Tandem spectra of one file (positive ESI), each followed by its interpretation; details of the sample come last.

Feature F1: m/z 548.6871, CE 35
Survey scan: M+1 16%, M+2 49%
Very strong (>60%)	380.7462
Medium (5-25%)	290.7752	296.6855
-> Reads as inorganic or metal-containing ion. Confidence 0.65. Observed at 656 s.

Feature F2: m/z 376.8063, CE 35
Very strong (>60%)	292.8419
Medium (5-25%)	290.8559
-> Reads as inorganic or metal-containing ion. Confidence 0.65. Observed at 653 s.

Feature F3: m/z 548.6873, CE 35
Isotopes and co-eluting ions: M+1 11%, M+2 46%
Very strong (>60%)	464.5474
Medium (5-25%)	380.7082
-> Reads as inorganic or metal-containing ion. Confidence 0.65. Observed at 654 s.

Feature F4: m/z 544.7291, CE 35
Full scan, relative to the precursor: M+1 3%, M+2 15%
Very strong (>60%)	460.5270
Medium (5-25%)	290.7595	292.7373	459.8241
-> Reads as inorganic or metal-containing ion. A better scan would help confirm this. Confidence 0.78. Observed at 668 s.

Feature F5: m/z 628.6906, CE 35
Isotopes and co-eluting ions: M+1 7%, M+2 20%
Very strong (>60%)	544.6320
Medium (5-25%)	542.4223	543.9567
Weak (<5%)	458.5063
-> Reads as inorganic or metal-containing ion. Confidence 0.65. Observed at 648 s.

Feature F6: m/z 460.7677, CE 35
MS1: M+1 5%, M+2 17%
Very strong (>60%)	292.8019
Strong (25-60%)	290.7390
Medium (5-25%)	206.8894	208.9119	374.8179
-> Reads as inorganic or metal-containing ion. Confidence 0.65. Observed at 668 s.

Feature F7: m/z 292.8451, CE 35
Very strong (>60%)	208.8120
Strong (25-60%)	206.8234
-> Reads as inorganic or metal-containing ion. Confidence 0.65. Observed at 655 s.

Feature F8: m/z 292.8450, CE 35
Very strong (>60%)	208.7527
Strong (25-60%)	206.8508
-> Reads as inorganic or metal-containing ion. Confidence 0.65. Observed at 652 s.

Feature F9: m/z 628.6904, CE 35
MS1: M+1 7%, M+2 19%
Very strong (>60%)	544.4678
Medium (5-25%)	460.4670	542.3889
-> Reads as inorganic or metal-containing ion. A better scan would help confirm this. Confidence 0.78. Observed at 647 s.

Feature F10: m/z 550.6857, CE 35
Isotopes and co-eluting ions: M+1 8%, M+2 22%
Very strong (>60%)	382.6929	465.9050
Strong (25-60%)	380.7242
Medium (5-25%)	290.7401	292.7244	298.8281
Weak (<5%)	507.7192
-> Reads as inorganic or metal-containing ion. Confidence 0.65. Observed at 660 s.

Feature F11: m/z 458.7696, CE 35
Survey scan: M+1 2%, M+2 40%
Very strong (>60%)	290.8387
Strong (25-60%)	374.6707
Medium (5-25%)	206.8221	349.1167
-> Reads as inorganic or metal-containing ion. Confidence 0.65. Observed at 665 s.

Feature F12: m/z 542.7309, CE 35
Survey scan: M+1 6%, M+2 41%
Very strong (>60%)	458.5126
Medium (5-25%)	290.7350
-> Reads as inorganic or metal-containing ion. A better scan would help confirm this. Confidence 0.78. Observed at 666 s.

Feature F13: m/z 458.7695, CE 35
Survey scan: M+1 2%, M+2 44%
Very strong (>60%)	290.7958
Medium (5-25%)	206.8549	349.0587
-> Reads as inorganic or metal-containing ion. Confidence 0.65. Observed at 663 s.

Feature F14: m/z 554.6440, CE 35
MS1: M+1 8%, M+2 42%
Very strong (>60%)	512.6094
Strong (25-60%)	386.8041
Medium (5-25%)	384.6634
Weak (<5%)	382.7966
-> Reads as inorganic or metal-containing ion. Confidence 0.65. Observed at 661 s.

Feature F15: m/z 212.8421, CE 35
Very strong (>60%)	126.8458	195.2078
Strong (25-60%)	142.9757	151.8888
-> Reads as inorganic or metal-containing ion. Confidence 0.65. Observed at 662 s.

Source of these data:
Listed for the study as a whole: Petroselinum crispum, blank sample
Acquired on: LTQ-FT (Thermo Fisher Scientific)
Sample: cultivar: Paramount; organism: Petroselinum crispum; treatment: greenhouse grown, 15N labeled; tissue: shoot
Title: LC-MS analysis of parsley
